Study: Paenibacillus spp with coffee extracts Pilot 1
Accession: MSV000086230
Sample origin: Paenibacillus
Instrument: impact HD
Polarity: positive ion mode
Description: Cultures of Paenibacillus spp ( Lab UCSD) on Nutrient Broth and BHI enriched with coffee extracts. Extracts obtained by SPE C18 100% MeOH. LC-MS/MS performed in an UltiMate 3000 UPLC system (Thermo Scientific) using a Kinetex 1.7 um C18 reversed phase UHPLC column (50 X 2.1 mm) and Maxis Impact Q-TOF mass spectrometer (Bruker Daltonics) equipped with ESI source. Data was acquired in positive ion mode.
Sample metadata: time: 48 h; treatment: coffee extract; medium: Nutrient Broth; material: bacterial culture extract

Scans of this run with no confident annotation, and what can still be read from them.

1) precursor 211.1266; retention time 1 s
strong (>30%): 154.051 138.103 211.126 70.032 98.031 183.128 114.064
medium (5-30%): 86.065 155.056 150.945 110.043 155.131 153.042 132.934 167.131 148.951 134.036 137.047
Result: Formula: undetermined. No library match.

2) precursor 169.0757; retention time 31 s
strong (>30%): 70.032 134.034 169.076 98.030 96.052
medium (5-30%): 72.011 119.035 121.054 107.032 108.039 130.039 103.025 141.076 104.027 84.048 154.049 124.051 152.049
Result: Losses from the precursor: NH3 to 152.049. Formula: undetermined. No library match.

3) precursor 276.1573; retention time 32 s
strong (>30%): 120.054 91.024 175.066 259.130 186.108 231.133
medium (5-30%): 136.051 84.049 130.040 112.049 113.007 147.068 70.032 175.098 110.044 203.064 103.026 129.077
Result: Losses from the precursor: NH3 to 259.130. Formula: undetermined. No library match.
